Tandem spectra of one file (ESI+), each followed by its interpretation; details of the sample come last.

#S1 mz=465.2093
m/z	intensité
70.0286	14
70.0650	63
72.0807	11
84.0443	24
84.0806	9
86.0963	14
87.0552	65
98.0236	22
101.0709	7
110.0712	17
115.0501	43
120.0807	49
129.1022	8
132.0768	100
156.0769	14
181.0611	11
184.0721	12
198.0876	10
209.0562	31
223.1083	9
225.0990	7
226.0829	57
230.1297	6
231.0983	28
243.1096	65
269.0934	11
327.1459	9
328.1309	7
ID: Fragments with one fitting formula: 129.1022 C6H13N2O+, 120.0807 C8H10N+, 115.0501 C4H7N2O2+, 110.0712 C5H8N3+, 101.0709 C4H9N2O+, 98.0236 C4H4NO2+, 87.0552 C3H7N2O+, 86.0963 C5H12N+, 84.0806 C5H10N+, 84.0443 C4H6NO+, 72.0807 C4H10N+, 70.0650 C4H8N+, 70.0286 C3H4NO+. Often a marker: 120.0807 (phenylalanine immonium), 110.0712 (histidine immonium), 84.0443 (glutamate or glutamine fragment); isomers are possible. Ranked ion formulas (unconfirmed): C20H29N6O7+ (score 0.16, explains 100%). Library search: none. tR 139 s.

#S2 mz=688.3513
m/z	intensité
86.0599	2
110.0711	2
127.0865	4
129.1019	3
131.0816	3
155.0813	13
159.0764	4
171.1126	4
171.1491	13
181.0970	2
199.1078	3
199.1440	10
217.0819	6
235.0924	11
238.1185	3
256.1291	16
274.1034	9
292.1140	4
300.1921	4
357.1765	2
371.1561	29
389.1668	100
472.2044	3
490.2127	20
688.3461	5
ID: Fragments with one fitting formula: 171.1491 C9H19N2O+, 155.0813 C7H11N2O2+. No confident formula. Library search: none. tR 139 s.

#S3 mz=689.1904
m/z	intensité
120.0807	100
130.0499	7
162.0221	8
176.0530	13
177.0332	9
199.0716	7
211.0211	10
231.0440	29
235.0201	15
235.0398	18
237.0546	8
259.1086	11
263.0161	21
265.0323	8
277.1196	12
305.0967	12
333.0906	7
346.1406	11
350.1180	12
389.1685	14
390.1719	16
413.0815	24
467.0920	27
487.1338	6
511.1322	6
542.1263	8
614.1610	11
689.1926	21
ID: Fragments with one fitting formula: 130.0499 C5H8NO3+, 120.0807 C8H10N+. Often a marker: 120.0807 (phenylalanine immonium); isomers are possible. No confident formula. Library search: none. tR 139 s.

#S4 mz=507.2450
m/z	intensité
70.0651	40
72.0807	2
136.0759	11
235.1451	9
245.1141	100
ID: Best ion formula, uncertain: C24H35N4O8+. Confidence 0.73. tR 140 s.
Assigned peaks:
- 245.1141 C10H17N2O5+
- 235.1451 C13H19N2O2+
- 136.0759 C8H10NO+
- 70.0651 C4H8N+
Candidates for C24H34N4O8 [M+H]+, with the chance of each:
- CC(C)C(N)C(=O)NC(Cc1ccc(O)cc1)C(=O)N1CCCC1C(=O)NC(CCC(=O)O)C(=O)O (in silico) 14%
- CC(C)C(NC(=O)C(N)Cc1ccc(O)cc1)C(=O)N1CCCC1C(=O)NC(CCC(=O)O)C(=O)O (in silico) 3%
- other 83%

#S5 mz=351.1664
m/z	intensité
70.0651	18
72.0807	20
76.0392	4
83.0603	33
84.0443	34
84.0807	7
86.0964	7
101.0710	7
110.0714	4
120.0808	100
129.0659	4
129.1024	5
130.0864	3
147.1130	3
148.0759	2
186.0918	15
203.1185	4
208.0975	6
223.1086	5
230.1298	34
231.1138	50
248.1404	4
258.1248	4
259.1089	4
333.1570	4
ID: Tentatively Gln-Phe-Gly, NC(=O)CCC(N)C(=O)NC(Cc1ccccc1)C(=O)NCC(=O)O or a related isomer (C16H22N4O5, [M+H]+). Class: Polypeptides. Confidence 0.57. tR 141 s.
Assigned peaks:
- 333.1570 C16H21N4O4+ loss of H2O
- 258.1248 C14H16N3O2+ loss of C2H7NO3
- 231.1138 C13H15N2O2+
- 223.1086 C11H15N2O3+
- 208.0975 C11H14NO3+
- 186.0918 C12H12NO+
- 129.1024 C6H13N2O+
- 120.0808 C8H10N+
- 101.0710 C4H9N2O+
- 86.0964 C5H12N+
- 84.0807 C5H10N+
- 84.0443 C4H6NO+
- 83.0603 C4H7N2+
- 76.0392 C2H6NO2+
- 72.0807 C4H10N+
- 70.0651 C4H8N+
Candidates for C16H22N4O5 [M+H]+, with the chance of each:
- Gln-Phe-Gly, NC(=O)CCC(N)C(=O)NC(Cc1ccccc1)C(=O)NCC(=O)O 57%
- other 43%

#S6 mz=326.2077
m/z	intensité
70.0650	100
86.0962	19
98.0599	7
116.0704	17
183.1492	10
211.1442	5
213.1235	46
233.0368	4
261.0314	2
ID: Tentatively Ile-Pro-Pro, CCC(C)C(N)C(=O)N1CCCC1C(=O)N1CCCC1C(=O)O or a related isomer (C16H27N3O4, [M+H]+). Class: Polypeptides. Confidence 0.57. tR 141 s.
Assigned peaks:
- 213.1235 C10H17N2O3+
- 211.1442 C11H19N2O2+
- 183.1492 C10H19N2O+
- 116.0704 C5H10NO2+
- 98.0599 C5H8NO+
- 86.0962 C5H12N+
- 70.0650 C4H8N+
Candidates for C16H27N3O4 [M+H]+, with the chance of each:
- Ile-Pro-Pro, CCC(C)C(N)C(=O)N1CCCC1C(=O)N1CCCC1C(=O)O 57%
- Leu-Pro-Pro, CC(C)CC(N)C(=O)N1CCCC1C(=O)N1CCCC1C(=O)O 13%
- other 30%

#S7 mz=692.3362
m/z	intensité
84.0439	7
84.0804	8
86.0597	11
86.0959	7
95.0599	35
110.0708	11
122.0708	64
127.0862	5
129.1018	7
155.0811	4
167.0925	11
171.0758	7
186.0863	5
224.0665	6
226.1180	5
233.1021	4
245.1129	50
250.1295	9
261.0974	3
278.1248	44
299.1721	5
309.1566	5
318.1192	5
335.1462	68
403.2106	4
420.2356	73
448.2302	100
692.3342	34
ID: Fragments with one fitting formula: 171.0758 C7H11N2O3+, 122.0708 C6H8N3+, 110.0708 C5H8N3+, 95.0599 C5H7N2+, 86.0959 C5H12N+, 86.0597 C4H8NO+, 84.0804 C5H10N+, 84.0439 C4H6NO+. Ranked ion formulas (unconfirmed): C29H50N5O14+ (score 0.09, explains 97%). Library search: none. tR 143 s.

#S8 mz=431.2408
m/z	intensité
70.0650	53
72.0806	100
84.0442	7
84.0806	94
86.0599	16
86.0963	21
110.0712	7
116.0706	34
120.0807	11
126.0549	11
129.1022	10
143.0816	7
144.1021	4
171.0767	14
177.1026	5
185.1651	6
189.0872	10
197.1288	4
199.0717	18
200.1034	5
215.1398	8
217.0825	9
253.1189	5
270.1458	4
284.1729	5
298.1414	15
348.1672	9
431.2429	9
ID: Fragments with one fitting formula: 171.0767 C7H11N2O3+, 143.0816 C6H11N2O2+, 129.1022 C6H13N2O+, 126.0549 C6H8NO2+, 120.0807 C8H10N+, 116.0706 C5H10NO2+, 110.0712 C5H8N3+, 86.0963 C5H12N+, 86.0599 C4H8NO+, 84.0806 C5H10N+, 84.0442 C4H6NO+, 72.0806 C4H10N+, 70.0650 C4H8N+. Often a marker: 86.0963 (leucine or isoleucine immonium), 84.0806 (lysine or pipecolate immonium), 70.0650 (proline immonium); isomers are possible. Ranked ion formulas (unconfirmed): C21H31N6O4+ (score 0.13, explains 100%). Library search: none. tR 143 s.

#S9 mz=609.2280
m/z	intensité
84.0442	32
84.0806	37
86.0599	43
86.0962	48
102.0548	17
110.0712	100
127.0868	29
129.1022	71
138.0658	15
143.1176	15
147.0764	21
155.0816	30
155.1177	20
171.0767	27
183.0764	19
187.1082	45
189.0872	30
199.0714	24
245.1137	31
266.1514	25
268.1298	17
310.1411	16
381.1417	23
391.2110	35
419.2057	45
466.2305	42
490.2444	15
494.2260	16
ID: Fragments with one fitting formula: 171.0767 C7H11N2O3+, 155.1177 C8H15N2O+, 155.0816 C7H11N2O2+, 147.0764 C5H11N2O3+, 138.0658 C6H8N3O+, 129.1022 C6H13N2O+, 127.0868 C6H11N2O+, 110.0712 C5H8N3+, 102.0548 C4H8NO2+, 86.0962 C5H12N+, 86.0599 C4H8NO+, 84.0806 C5H10N+, 84.0442 C4H6NO+. Often a marker: 110.0712 (histidine immonium), 86.0962 (leucine or isoleucine immonium), 84.0806 (lysine or pipecolate immonium); isomers are possible. No confident formula. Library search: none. tR 144 s.

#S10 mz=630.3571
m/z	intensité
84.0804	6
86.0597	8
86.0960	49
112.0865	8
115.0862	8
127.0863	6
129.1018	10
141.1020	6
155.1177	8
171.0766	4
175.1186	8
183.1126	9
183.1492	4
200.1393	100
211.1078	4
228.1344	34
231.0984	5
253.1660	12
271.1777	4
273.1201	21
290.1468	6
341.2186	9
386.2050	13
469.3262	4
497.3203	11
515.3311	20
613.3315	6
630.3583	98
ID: Best ion formula, uncertain: C26H48N9O9+. Confidence 0.62. tR 145 s.
Assigned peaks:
- 630.3583 C26H48N9O9+ precursor
- 613.3315 C26H45N8O9+ loss of NH3
- 515.3311 C22H43N8O6+
- 497.3203 C22H41N8O5+
- 253.1660 C12H21N4O2+
- 228.1344 C10H18N3O3+
- 200.1393 C9H18N3O2+
- 183.1126 C9H15N2O2+
- 175.1186 C6H15N4O2+
- 155.1177 C8H15N2O+
- 141.1020 C7H13N2O+
- 129.1018 C6H13N2O+
- 127.0863 C6H11N2O+
- 115.0862 C5H11N2O+
- 112.0865 C5H10N3+
- 86.0960 C5H12N+
- 86.0597 C4H8NO+
- 84.0804 C5H10N+

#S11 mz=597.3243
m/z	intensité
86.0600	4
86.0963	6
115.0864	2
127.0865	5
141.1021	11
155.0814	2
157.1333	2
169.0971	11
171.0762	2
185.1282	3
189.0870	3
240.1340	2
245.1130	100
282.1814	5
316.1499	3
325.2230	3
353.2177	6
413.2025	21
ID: Fragments with one fitting formula: 169.0971 C8H13N2O2+, 141.1021 C7H13N2O+, 127.0865 C6H11N2O+, 86.0963 C5H12N+. Ranked ion formulas (unconfirmed): C27H45N6O9+ (score 0.19, explains 100%). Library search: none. tR 146 s.

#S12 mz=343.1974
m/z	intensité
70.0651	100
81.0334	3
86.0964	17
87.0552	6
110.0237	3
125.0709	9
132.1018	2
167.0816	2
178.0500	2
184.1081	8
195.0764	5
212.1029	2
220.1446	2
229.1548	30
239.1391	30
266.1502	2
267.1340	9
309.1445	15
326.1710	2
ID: Tentatively Asn-Pro-Ile, CCC(C)C(NC(=O)C1CCCN1C(=O)C(N)CC(N)=O)C(=O)O or a related isomer (C15H26N4O5, [M+H]+). Confidence 0.52. tR 146 s.
Assigned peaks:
- 267.1340 C13H19N2O4+ loss of C2H8N2O
- 239.1391 C12H19N2O3+
- 229.1548 C11H21N2O3+
- 195.0764 C9H11N2O3+
- 184.1081 C8H14N3O2+
- 125.0709 C6H9N2O+
- 87.0552 C3H7N2O+
- 86.0964 C5H12N+
- 70.0651 C4H8N+
Candidates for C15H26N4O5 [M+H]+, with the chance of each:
- Asn-Pro-Ile, CCC(C)C(NC(=O)C1CCCN1C(=O)C(N)CC(N)=O)C(=O)O 14%
- Asn-Pro-Leu, CC(C)CC(NC(=O)C1CCCN1C(=O)C(N)CC(N)=O)C(=O)O 8%
- other 78%

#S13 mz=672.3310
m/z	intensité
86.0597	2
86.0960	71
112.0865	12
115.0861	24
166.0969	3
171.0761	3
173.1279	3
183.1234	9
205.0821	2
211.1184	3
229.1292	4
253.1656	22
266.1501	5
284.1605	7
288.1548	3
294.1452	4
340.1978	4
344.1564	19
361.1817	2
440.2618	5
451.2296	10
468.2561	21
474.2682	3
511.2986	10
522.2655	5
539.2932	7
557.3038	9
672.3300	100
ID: Fragments with one fitting formula: 115.0861 C5H11N2O+, 112.0865 C5H10N3+, 86.0960 C5H12N+. Often a marker: 86.0960 (leucine or isoleucine immonium); isomers are possible. No confident formula. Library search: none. tR 146 s.

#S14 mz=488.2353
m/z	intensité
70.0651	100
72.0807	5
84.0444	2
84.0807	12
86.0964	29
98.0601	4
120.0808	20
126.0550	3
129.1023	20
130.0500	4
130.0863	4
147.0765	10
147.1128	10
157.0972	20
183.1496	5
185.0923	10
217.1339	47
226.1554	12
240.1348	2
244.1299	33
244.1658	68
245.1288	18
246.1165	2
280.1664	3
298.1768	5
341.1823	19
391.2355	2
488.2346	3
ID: Best ion formula, uncertain: C20H34N5O9+. Confidence 0.63. tR 147 s.
Assigned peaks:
- 488.2346 C20H34N5O9+ precursor
- 341.1823 C15H25N4O5+
- 298.1768 C14H24N3O4+
- 245.1288 C14H17N2O2+
- 244.1658 C11H22N3O3+
- 244.1299 C10H18N3O4+
- 226.1554 C11H20N3O2+
- 217.1339 C13H17N2O+
- 185.0923 C8H13N2O3+
- 183.1496 C10H19N2O+
- 157.0972 C7H13N2O2+
- 147.1128 C6H15N2O2+
- 147.0765 C5H11N2O3+
- 129.1023 C6H13N2O+
- 120.0808 C8H10N+
- 86.0964 C5H12N+
- 84.0807 C5H10N+
- 72.0807 C4H10N+
- 70.0651 C4H8N+

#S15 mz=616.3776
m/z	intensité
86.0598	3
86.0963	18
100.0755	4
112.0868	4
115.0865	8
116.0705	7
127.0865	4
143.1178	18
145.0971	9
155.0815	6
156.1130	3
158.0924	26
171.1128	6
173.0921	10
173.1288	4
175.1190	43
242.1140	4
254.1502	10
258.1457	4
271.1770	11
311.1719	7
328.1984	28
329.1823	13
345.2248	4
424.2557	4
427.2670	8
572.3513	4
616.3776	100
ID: Fragments with one fitting formula: 173.1288 C8H17N2O2+, 173.0921 C7H13N2O3+, 171.1128 C8H15N2O2+, 158.0924 C6H12N3O2+, 156.1130 C7H14N3O+, 155.0815 C7H11N2O2+, 145.0971 C6H13N2O2+, 143.1178 C7H15N2O+, 127.0865 C6H11N2O+, 116.0705 C5H10NO2+, 115.0865 C5H11N2O+, 112.0868 C5H10N3+, 100.0755 C5H10NO+, 86.0963 C5H12N+, 86.0598 C4H8NO+. Often a marker: 86.0963 (leucine or isoleucine immonium); isomers are possible. Ranked ion formulas (unconfirmed): C26H50N9O8+ (score 0.28, explains 100%). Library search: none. tR 148 s.

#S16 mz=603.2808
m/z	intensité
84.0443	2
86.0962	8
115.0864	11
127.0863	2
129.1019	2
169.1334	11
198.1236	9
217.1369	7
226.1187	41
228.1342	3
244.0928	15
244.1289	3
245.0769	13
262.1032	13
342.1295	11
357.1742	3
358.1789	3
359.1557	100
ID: Fragments with one fitting formula: 169.1334 C9H17N2O+, 115.0864 C5H11N2O+, 86.0962 C5H12N+. Ranked ion formulas (unconfirmed): C25H43N6O9S+ (score 0.14, explains 100%). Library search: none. tR 149 s.

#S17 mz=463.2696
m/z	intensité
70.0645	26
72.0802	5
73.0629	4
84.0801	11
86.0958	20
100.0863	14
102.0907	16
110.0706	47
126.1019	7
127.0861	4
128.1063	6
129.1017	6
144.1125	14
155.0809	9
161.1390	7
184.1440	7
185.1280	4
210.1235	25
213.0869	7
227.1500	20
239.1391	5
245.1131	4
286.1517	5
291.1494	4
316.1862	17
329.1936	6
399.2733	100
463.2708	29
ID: Fragments with one fitting formula: 161.1390 C6H17N4O+, 144.1125 C6H14N3O+, 126.1019 C6H12N3+, 110.0706 C5H8N3+, 100.0863 C4H10N3+, 86.0958 C5H12N+, 84.0801 C5H10N+, 70.0645 C4H8N+. Often a marker: 110.0706 (histidine immonium), 86.0958 (leucine or isoleucine immonium), 70.0645 (proline immonium); isomers are possible. Ranked ion formulas (unconfirmed): C19H39N6O5S+ (score 0.08, explains 100%). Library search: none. tR 149 s.

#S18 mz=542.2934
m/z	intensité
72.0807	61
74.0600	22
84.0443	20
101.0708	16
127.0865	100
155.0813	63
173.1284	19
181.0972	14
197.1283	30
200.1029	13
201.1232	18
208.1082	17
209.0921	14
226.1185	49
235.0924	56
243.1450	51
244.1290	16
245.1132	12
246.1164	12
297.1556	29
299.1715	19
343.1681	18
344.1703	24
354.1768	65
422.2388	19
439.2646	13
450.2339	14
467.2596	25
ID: Best ion formula, uncertain: C23H40N7O8+. Confidence 0.60. tR 149 s.
Assigned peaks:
- 467.2596 C21H35N6O6+ loss of C2H5NO2
- 450.2339 C21H32N5O6+ loss of C2H8N2O2
- 439.2646 C20H35N6O5+
- 422.2388 C20H32N5O5+
- 354.1768 C15H24N5O5+
- 344.1703 C16H26NO7+
- 299.1715 C13H23N4O4+
- 245.1132 C10H17N2O5+
- 244.1290 C10H18N3O4+
- 243.1450 C10H19N4O3+
- 235.0924 C8H15N2O6+
- 226.1185 C10H16N3O3+
- 209.0921 C10H13N2O3+
- 208.1082 C10H14N3O2+
- 201.1232 C9H17N2O3+
- 200.1029 C8H14N3O3+
- 197.1283 C10H17N2O2+
- 181.0972 C9H13N2O2+
- 173.1284 C8H17N2O2+
- 155.0813 C7H11N2O2+
- 127.0865 C6H11N2O+
- 101.0708 C4H9N2O+
- 84.0443 C4H6NO+
- 74.0600 C3H8NO+
- 72.0807 C4H10N+

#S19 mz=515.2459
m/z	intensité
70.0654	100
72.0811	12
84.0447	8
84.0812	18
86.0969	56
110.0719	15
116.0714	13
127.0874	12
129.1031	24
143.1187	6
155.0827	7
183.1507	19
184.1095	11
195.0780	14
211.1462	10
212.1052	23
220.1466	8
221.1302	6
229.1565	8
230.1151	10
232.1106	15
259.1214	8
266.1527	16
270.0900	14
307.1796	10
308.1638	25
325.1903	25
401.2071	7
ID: Fragments with one fitting formula: 86.0969 C5H12N+, 84.0812 C5H10N+, 84.0447 C4H6NO+, 72.0811 C4H10N+, 70.0654 C4H8N+. Often a marker: 86.0969 (leucine or isoleucine immonium), 84.0812 (lysine or pipecolate immonium), 70.0654 (proline immonium); isomers are possible. No confident formula. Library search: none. tR 149 s.

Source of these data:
Sample origin: Burkholderia
MS platform: Orbitrap ID-X
Study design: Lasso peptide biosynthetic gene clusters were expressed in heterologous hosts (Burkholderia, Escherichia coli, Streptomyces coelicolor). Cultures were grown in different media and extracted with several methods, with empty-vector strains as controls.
Sample: extract: XAD resin; medium: M20; method: Orbitrap ID-X LC-MS/MS
Data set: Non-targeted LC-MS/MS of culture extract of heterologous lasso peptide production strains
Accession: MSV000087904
